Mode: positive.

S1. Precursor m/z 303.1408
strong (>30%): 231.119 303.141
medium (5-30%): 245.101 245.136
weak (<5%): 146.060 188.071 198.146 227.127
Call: [M+Na]+ of C12H24O7; best candidate, uncertain: COCCOCCOCCOCCOCCC(=O)O. RT = 213 s.
Ranked candidates for C12H24O7 [M+Na]+: 54% COCCOCCOCCOCCOCCC(=O)O | 46% not listed
Peaks: 231.119: C9H20NaO5+ (loss of C3H4O2) | 303.141: precursor

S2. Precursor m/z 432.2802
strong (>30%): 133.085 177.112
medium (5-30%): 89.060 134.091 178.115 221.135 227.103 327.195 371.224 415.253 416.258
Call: [M+NH4]+ of C18H38O10, probably Nonaethylene glycol, OCCOCCOCCOCCOCCOCCOCCOCCOCCO. Class: Organooxygen compounds. RT = 219 s.
Ranked candidates for C18H38O10 [M+NH4]+: 90% Nonaethylene glycol, OCCOCCOCCOCCOCCOCCOCCOCCOCCO | 10% not listed
Peaks: 89.060: C4H9O2+ | 133.085: C6H13O3+ | 177.112: C8H17O4+ | 371.224: C16H35O9+ (loss of C2H7NO) | 415.253: C18H39O10+ (loss of NH3)

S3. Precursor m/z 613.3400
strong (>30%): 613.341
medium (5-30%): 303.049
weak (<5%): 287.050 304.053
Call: Ion formula C26H54NaO14+; adduct and structure open. This ion alone may not settle the call. RT = 246 s

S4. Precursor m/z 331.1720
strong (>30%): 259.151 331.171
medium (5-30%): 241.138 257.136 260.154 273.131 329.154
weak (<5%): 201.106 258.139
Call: C14H28NaO7+; most likely C14H28O7 as [M+Na]+. No structure assigned. A better scan would help confirm this. RT = 251 s.
Ranked candidates for C14H28O7 [M+Na]+: 12% CCCOCCOCCOCCOCCOCCC(=O)O | 8% 2-[2-[2-[2-(2-butoxyethoxy)ethoxy]ethoxy]ethoxy]acetic acid, CCCCOCCOCCOCCOCCOCC(=O)O | 3% CC(CO)OCC(C)OCC(C)OCC(C)OCC(=O)O | 77% not listed

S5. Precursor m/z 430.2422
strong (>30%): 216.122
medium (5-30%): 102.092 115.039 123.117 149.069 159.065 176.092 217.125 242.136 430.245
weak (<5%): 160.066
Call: [M+H]+ of C21H35NO8, probably COC(=O)CCC(=O)OCCN1C(C)(C)CC(OC(=O)CCC(=O)OC)CC1(C)C. Class: Carboxylic acids and derivatives. RT = 252 s.
Ranked candidates for C21H35NO8 [M+H]+: 78% COC(=O)CCC(=O)OCCN1C(C)(C)CC(OC(=O)CCC(=O)OC)CC1(C)C | 22% not listed
Peaks: 102.092: C5H12NO+ | 115.039: C5H7O3+ | 123.117: C9H15+ | 159.065: C7H11O4+ | 176.092: C7H14NO4+ | 216.122: C10H18NO4+ | 242.136: C12H20NO4+ (loss of C9H16O4) | 430.245: precursor

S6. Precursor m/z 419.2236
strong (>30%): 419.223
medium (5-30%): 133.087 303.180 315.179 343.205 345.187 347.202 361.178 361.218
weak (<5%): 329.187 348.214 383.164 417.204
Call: C18H36NaO9+; most likely C18H36O9 as [M+Na]+. No structure assigned. A better scan would help confirm this. RT = 268 s.
Ranked candidates for C18H36O9 [M+Na]+: 4% CCCOCCOCCOCCOCCOCCOCCOCCC(=O)O | 3% O=C(O)CCOCCCOCCCOCCCOCCCOCC(O)CO (in silico) | 3% CC(C)OCCOCCOCCOCCOCCOCCOCCC(=O)O | 90% not listed
Peaks: 133.087: C6H13O3+ | 343.205: C16H32NaO6+ (loss of C2H4O3) | 347.202: C15H32NaO7+ (loss of C3H4O2) | 419.223: precursor

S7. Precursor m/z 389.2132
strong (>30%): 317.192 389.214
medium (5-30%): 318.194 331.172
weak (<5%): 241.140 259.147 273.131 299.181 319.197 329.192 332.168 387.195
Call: [M+Na]+ of C17H34O8; best candidate, uncertain: CCCCOCCOCCOCCOCCOCCOCCC(=O)O. A better scan would help confirm this. RT = 278 s.
Ranked candidates for C17H34O8 [M+Na]+: 63% CCCCOCCOCCOCCOCCOCCOCCC(=O)O | 37% not listed
Peaks: 241.140: C11H22NaO4+ (loss of C6H12O4) | 299.181: C14H28NaO5+ (loss of C3H6O3) | 329.192: C15H30NaO6+ (loss of C2H4O2) | 389.214: precursor

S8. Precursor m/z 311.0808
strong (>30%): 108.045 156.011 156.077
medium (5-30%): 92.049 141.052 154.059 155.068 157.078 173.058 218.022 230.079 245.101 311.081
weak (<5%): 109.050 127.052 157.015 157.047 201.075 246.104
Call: [M+H]+ of C12H14N4O4S, probably Sulfadimethoxine, COc1cc(NS(=O)(=O)c2ccc(N)cc2)nc(OC)n1. Class: Benzene and substituted derivatives. RT = 289 s.
Ranked candidates for C12H14N4O4S [M+H]+: 78% Sulfadimethoxine, COc1cc(NS(=O)(=O)c2ccc(N)cc2)nc(OC)n1 | 9% sulphamoprine, COc1cc(OC)nc(NS(=O)(=O)c2ccc(N)cc2)n1 | 5% Sulfadoxine, COc1ncnc(NS(=O)(=O)c2ccc(N)cc2)c1OC | 8% not listed
Peaks: 92.049: C6H6N+ | 108.045: C6H6NO+ | 154.059: C6H8N3O2+ (loss of C6H7NO2S) | 156.011: C6H6NO2S+ (loss of C6H9N3O2) | 156.077: C6H10N3O2+ (loss of C6H5NO2S) | 245.101: C12H13N4O2+ (loss of H2O2S) | 311.081: precursor

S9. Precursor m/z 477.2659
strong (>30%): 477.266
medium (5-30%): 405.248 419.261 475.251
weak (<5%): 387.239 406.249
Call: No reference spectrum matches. Tentative formulas, best first: C27H41O5S+ (score 0.28, explains 100%). RT = 292 s

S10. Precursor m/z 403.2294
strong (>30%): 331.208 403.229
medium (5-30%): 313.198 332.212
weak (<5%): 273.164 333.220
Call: C18H36NaO8+; most likely C18H36O8 as [M+Na]+. No structure assigned. RT = 300 s.
Ranked candidates for C18H36O8 [M+Na]+: 30% CC(O)COC(C)COC(C)COC(C)COC(C)COCCC(=O)O | 12% CCC(C)COCCOCCOCCOCCOCCOCCC(=O)O | 3% CC(O)COC(C)COC(C)COC(C)COC(C)COC(C)C(=O)O (in silico) | 55% not listed

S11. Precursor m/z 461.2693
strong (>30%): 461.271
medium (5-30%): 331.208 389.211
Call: C21H42NaO9+; most likely C21H42O9 as [M+Na]+. No structure assigned. A better scan would help confirm this. RT = 318 s.
Ranked candidates for C21H42O9 [M+Na]+: 17% CC(O)COC(C)COC(C)COC(C)COC(C)COC(C)COCCC(=O)O | 8% CC(O)COC(C)COC(C)COC(C)COC(C)COC(C)COC(C)C(=O)O (in silico) | 75% not listed
Peaks: 389.211: C17H34NaO8+ (loss of C4H8O) | 461.271: precursor

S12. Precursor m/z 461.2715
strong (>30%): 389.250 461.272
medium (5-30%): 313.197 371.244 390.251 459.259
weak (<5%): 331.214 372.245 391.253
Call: C21H42NaO9+; most likely C21H42O9 as [M+Na]+. No structure assigned. RT = 325 s.
Ranked candidates for C21H42O9 [M+Na]+: 24% CC(O)COC(C)COC(C)COC(C)COC(C)COC(C)COCCC(=O)O | 11% CC(O)COC(C)COC(C)COC(C)COC(C)COC(C)COC(C)C(=O)O (in silico) | 65% not listed
Peaks: 313.197: C15H30NaO5+ (loss of C6H12O4) | 331.214: C17H31O6+ (loss of C4H11NaO3) | 461.272: precursor

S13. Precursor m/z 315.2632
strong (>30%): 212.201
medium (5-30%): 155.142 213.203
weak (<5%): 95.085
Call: [M+H]+ of C17H34N2O3; best candidate, uncertain: 2-[3-(decanoylamino)propyl-dimethylazaniumyl]acetate, CCCCCCCCCC(=O)NCCC[N+](C)(C)CC(=O)[O-]. RT = 328 s.
Ranked candidates for C17H34N2O3 [M+H]+: 54% 2-[3-(decanoylamino)propyl-dimethylazaniumyl]acetate, CCCCCCCCCC(=O)NCCC[N+](C)(C)CC(=O)[O-] | 46% not listed
Peaks: 155.142: C10H19O+ (loss of C7H16N2O2) | 212.201: C13H26NO+ (loss of C4H9NO2)

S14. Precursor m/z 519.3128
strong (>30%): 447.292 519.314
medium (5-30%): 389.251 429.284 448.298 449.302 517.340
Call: C24H48NaO10+; most likely C24H48O10 as [M+Na]+. No structure assigned. Class: Carboxylic acids and derivatives. RT = 349 s.
Ranked candidates for C24H48O10 [M+Na]+: 22% CC(O)COC(C)COC(C)COC(C)COC(C)COC(C)COC(C)COCCC(=O)O | 4% CC(O)COC(C)COC(C)COC(C)COC(C)COC(C)COC(C)COC(C)C(=O)O (in silico) | 3% CCCCCCCOCCOCCOCCOCCOCCOCCOCCOCCC(=O)O | 3% CC(CO)OCC(C)OCC(C)OCC(C)OCC(C)OCC(C)OCC(C)OCCC(=O)O (in silico) | 68% not listed

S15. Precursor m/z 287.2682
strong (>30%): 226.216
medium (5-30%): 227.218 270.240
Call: C16H35N2O2+; most likely C16H34N2O2 as [M+H]+. No structure assigned. RT = 368 s.
Ranked candidates for C16H34N2O2 [M+H]+: 47% N-[2-(2-hydroxyethylamino)ethyl]dodecanamide, CCCCCCCCCCCC(=O)NCCNCCO | 5% N-(2-aminoethyl)-N-(2-hydroxyethyl)dodecanamide, CCCCCCCCCCCC(=O)N(CCN)CCO | 48% not listed
Peaks: 226.216: C14H28NO+ (loss of C2H7NO) | 270.240: C16H32NO2+ (loss of NH3)

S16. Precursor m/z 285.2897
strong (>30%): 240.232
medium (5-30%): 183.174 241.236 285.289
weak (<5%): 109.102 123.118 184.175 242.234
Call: [M+H]+ of C17H36N2O; probably N-[3-(Dimethylamino)propyl]dodecanamide, CCCCCCCCCCCC(=O)NCCCN(C)C or a near isomer. Class: Fatty Acyls. RT = 380 s.
Ranked candidates for C17H36N2O [M+H]+: 90% N-[3-(Dimethylamino)propyl]dodecanamide, CCCCCCCCCCCC(=O)NCCCN(C)C | 10% not listed
Peaks: 183.174: C12H23O+ (loss of C5H14N2) | 240.232: C15H30NO+ (loss of C2H7N) | 285.289: precursor

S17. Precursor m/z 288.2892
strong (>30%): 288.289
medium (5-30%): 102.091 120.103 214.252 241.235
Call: [M]+ of C17H38NO2; a weak lead is 2,3-dihydroxypropyl-dodecyl-dimethylazanium, CCCCCCCCCCCC[N+](C)(C)CC(O)CO or something close to it. RT = 381 s.
Ranked candidates for C17H38NO2 [M]+: 65% 2,3-dihydroxypropyl-dodecyl-dimethylazanium, CCCCCCCCCCCC[N+](C)(C)CC(O)CO | 35% not listed
Peaks: 102.091: C5H12NO+ (loss of C12H26O) | 120.103: C5H14NO2+ (loss of C12H24) | 214.252: C14H32N+ (loss of C3H6O2) | 288.289: precursor

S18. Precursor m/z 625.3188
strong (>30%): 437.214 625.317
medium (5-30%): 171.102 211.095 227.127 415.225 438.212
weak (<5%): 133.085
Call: Ion formula probably C30H50NaO12+. RT = 424 s.
Peaks: 133.085: C6H13O3+ | 171.102: C9H15O3+ | 415.225: C19H36NaO8+ | 625.317: precursor

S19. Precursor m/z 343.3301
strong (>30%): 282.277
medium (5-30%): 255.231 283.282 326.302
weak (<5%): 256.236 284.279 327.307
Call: C20H43N2O2+; most likely C20H42N2O2 as [M+H]+. No structure assigned. RT = 455 s.
Ranked candidates for C20H42N2O2 [M+H]+: 30% N-[2-(2-hydroxyethylamino)ethyl]hexadecanamide, CCCCCCCCCCCCCCCC(=O)NCCNCCO | 9% CCCCCCCCCCCCCCCC(=O)N(CCN)CCO (in silico) | 61% not listed
Peaks: 255.231: C16H31O2+ (loss of C4H12N2) | 282.277: C18H36NO+ (loss of C2H7NO) | 326.302: C20H40NO2+ (loss of NH3)

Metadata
Study organism: Homo sapiens
Acquired on: maXis
Health: no asthma
Material: child mattress dust
Data set: Mattress Dust
